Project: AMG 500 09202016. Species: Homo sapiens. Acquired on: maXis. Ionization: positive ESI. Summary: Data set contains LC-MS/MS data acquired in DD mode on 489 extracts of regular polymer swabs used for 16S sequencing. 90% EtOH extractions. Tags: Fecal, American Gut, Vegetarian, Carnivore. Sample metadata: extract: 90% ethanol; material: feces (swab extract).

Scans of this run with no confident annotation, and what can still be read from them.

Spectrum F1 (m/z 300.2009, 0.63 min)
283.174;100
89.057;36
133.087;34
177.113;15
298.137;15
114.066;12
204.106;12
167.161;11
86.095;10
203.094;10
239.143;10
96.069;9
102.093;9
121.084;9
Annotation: Ion formula probably C12H30NO7+. This ion alone may not settle the call. Confidence 0.70.
Fragment ions: 283.174 C12H27O7+

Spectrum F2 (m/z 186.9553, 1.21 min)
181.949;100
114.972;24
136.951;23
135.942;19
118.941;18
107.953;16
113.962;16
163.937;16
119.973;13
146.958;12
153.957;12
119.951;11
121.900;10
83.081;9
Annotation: Reads as inorganic or metal-containing ion. A better scan would help confirm this. Confidence 0.78.

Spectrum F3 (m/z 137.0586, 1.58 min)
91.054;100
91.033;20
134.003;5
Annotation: Ion formula probably C8H9O2+. A better scan would help confirm this. Confidence 0.79.
Fragment ions: 91.054 C7H7+
Candidates for C8H8O2 [M+H]+, with the chance of each: Phenylacetic acid, O=C(O)Cc1ccccc1: 25%; 2-Hydroxyacetophenone, O=C(CO)c1ccccc1: 3%; none of these: 72%

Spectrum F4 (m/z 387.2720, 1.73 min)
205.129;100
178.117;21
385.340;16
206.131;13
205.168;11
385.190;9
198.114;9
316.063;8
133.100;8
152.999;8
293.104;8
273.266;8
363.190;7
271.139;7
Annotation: Ion formula probably C20H36N4NaO2+. A better scan would help confirm this. Confidence 0.89.
Fragment ions: 133.100 C10H13+; 205.129 C10H18N2NaO+; 205.168 C13H21N2+; 271.139 C14H20N2NaO2+

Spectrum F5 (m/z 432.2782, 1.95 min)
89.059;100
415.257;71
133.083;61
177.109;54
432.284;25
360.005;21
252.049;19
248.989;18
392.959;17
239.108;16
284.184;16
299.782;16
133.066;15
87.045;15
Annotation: Ion formula probably C18H42NO10+. This spectrum alone may not be enough to confirm it. Much of the strong signal is not assigned to this ion.

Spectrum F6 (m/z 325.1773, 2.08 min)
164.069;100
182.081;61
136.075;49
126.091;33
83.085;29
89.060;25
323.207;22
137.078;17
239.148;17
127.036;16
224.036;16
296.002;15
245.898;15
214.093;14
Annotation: Ion formula probably C16H25N2O5+. A better scan would help confirm this.

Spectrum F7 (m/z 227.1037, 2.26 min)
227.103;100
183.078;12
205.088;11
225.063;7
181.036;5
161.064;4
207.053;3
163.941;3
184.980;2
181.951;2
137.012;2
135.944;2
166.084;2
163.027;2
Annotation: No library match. No formula scored well.

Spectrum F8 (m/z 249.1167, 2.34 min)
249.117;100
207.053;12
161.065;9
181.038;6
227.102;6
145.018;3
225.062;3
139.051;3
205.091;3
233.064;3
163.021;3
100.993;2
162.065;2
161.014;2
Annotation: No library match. No formula scored well.

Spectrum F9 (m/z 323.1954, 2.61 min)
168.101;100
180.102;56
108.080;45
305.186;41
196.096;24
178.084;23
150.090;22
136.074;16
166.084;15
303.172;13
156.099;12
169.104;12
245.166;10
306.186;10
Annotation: Ion formula probably C17H27N2O4+. Confidence 0.64.
Fragment ions: 108.080 C7H10N+; 136.074 C8H10NO+; 150.090 C9H12NO+; 166.084 C9H12NO2+; 168.101 C9H14NO2+; 178.084 C10H12NO2+; 180.102 C10H14NO2+; 196.096 C10H14NO3+

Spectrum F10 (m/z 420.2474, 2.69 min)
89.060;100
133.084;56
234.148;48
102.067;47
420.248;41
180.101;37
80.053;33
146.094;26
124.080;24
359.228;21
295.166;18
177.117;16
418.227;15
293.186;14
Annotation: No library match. No formula scored well. By mass alone: 89.060 C4H9O2+. Often a marker: 89.060 (polyethylene glycol unit); isomers are possible.

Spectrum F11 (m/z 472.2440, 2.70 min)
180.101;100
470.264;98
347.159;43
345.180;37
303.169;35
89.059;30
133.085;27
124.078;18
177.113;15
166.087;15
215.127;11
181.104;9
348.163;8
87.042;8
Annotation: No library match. No formula scored well. By mass alone: 89.059 C4H9O2+. Often a marker: 89.059 (polyethylene glycol unit); isomers are possible.

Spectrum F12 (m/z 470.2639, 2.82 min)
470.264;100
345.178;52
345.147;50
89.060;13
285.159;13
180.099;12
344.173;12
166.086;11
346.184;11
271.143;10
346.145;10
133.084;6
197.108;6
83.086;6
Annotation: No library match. No formula scored well. By mass alone: 83.086 C6H11+.

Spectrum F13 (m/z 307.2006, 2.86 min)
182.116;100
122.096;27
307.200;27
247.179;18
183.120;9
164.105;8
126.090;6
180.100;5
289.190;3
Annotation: Ion formula probably C17H27N2O3+. Confidence 0.51.
Fragment ions: 122.096 C8H12N+; 126.090 C7H12NO+; 164.105 C10H14NO+; 180.100 C10H14NO2+; 182.116 C10H16NO2+; 247.179 C15H23N2O+; 307.200 C17H27N2O3+ (precursor)

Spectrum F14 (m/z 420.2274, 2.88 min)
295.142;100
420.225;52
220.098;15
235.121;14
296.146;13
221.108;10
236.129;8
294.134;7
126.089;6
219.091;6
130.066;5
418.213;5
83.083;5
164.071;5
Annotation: Ion formula probably C25H30N3O3+. Confidence 0.66.
Fragment ions: 219.091 C15H11N2+; 220.098 C15H12N2+•; 235.121 C16H15N2+; 295.142 C18H19N2O2+; 420.225 C25H30N3O3+ (precursor)

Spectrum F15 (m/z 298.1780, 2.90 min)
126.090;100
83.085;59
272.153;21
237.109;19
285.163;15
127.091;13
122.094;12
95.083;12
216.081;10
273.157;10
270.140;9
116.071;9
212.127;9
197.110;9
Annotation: Ion formula probably C17H25NNaO2+. Confidence 0.68.
Fragment ions: 83.085 C6H11+; 122.094 C6H13NNa+; 126.090 C7H12NO+
Candidates for C17H25NO2 [M+Na]+, with the chance of each: Menthyl anthranilate, CC1CCC(C(C)C)C(OC(=O)c2ccccc2N)C1: 25%; none of these: 75%

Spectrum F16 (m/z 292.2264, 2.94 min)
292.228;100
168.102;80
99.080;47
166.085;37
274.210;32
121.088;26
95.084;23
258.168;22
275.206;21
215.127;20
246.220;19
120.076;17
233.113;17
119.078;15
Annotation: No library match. No formula scored well. Losses from the precursor: CH2O2 to 246.220. By mass alone: 99.080 C6H11O+.

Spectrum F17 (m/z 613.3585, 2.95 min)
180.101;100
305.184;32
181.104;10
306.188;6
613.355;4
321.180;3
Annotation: Ion formula probably C33H49N4O7+. Class: Tetrapyrroles and derivatives. Confidence 0.70.
Fragment ions: 180.101 C10H14NO2+; 305.184 C17H25N2O3+; 613.355 C33H49N4O7+ (precursor)

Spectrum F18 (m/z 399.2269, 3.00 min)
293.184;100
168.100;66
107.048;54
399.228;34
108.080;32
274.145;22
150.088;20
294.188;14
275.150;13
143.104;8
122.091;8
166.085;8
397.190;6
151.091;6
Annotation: C23H31N2O4+; most likely C23H30N2O4 as [M+H]+. No structure assigned. Confidence 0.80.
Fragment ions: 107.048 C7H7O+; 108.080 C7H10N+; 166.085 C9H12NO2+; 168.100 C9H14NO2+; 275.150 C16H21NO3+•; 293.184 C16H25N2O3+

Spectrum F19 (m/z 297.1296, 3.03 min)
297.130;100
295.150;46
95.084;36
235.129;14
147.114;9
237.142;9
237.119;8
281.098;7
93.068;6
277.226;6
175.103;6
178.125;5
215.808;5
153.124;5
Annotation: Composition C13H22NaO6+; not identified further. A better scan would help confirm this.

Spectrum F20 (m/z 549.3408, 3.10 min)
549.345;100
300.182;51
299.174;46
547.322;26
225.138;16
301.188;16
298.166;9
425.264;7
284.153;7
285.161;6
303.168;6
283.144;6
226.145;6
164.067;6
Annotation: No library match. No formula scored well.

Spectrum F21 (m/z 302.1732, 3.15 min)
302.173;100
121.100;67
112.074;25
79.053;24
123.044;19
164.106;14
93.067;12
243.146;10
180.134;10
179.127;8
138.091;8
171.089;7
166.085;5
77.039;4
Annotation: C18H24NO3+; most likely C18H23NO3 as [M+H]+. No structure assigned. A better scan would help confirm this. Confidence 0.72.
Fragment ions: 79.053 C6H7+; 112.074 C6H10NO+; 121.100 C9H13+; 123.044 C7H7O2+; 138.091 C8H12NO+; 164.106 C10H14NO+; 166.085 C9H12NO2+; 302.173 C18H24NO3+ (precursor)

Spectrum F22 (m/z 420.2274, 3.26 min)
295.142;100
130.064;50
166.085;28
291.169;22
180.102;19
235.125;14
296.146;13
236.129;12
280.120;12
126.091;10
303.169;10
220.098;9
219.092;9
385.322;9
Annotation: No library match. No formula scored well. By mass alone: 130.064 C9H8N+. Often a marker: 130.064 (indole methylene); isomers are possible.

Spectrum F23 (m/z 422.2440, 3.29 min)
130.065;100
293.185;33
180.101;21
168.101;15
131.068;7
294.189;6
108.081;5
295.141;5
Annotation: C25H32N3O3+; most likely C25H31N3O3 as [M+H]+. No structure assigned. Confidence 0.89.
Fragment ions: 108.081 C7H10N+; 130.065 C9H8N+; 168.101 C9H14NO2+; 180.101 C10H14NO2+; 293.185 C16H25N2O3+; 295.141 C18H19N2O2+

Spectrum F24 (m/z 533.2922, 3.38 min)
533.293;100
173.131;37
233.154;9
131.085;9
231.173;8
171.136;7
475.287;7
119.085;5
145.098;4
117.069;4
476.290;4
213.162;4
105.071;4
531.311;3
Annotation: C24H46NaO11+; most likely C24H46O11 as [M+Na]+. No structure assigned. A better scan would help confirm this. Confidence 0.86.
Fragment ions: 117.069 C9H9+; 119.085 C9H11+; 131.085 C10H11+; 171.136 C10H19O2+; 173.131 C13H17+; 213.162 C16H21+; 231.173 C16H23O+; 533.293 C24H46NaO11+ (precursor)
Candidates for C24H46O11 [M+Na]+, with the chance of each: CCCCCCCC(=O)OCCOCCOCCOCCOCCOCCOCCOCC(=O)O: 34%; CCCCC(CC)C(=O)OCCOCCOCCOCCOCCOCCOCCOCC(=O)O: 22%; none of these: 44%

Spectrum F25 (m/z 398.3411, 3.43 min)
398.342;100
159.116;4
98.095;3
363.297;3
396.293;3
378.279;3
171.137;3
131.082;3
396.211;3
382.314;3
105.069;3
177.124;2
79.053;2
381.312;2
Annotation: [M+H]+ of C27H43NO; best candidate, uncertain: Solanidine, CC1CCC2C(C)C3C(CC4C5CC=C6CC(O)CCC6(C)C5CCC43C)N2C1.

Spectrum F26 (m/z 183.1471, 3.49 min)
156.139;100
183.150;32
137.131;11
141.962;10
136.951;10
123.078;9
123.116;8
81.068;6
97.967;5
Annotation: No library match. No formula scored well. By mass alone: 137.131 C10H17+, 123.116 C9H15+.

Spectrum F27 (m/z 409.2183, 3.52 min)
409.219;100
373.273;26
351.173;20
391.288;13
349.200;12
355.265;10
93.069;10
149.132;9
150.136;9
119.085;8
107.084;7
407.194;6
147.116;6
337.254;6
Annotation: Ion formula probably C20H34NaO7+. A better scan would help confirm this.

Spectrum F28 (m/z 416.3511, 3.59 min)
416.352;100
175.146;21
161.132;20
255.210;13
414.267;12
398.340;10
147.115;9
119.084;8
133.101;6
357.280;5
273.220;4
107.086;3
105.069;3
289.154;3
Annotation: [M+H]+ of C27H45NO2; probably Tomatidine, CC1CCC2(NC1)OC1CC3C4CCC5CC(O)CCC5(C)C4CCC3(C)C1C2C or a near isomer. Class: Steroids and steroid derivatives. Confidence 0.77.
Fragment ions: 105.069 C8H9+; 119.084 C9H11+; 133.101 C10H13+; 147.115 C11H15+; 161.132 C12H17+; 175.146 C13H19+; 255.210 C19H27+; 273.220 C19H29O+; 398.340 C27H44NO+; 416.352 C27H46NO2+ (precursor)
Candidates for C27H45NO2 [M+H]+, with the chance of each: Tomatidine, CC1CCC2(NC1)OC1CC3C4CCC5CC(O)CCC5(C)C4CCC3(C)C1C2C: 45%; CC1=C(CCC(C)CN)OC2CC3C4CCC5CC(O)CCC5(C)C4CCC3(C)C12: 6%; none of these: 49%

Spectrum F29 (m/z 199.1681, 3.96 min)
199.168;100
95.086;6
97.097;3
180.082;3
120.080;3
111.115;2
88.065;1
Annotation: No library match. No formula scored well. By mass alone: 111.115 C8H15+.
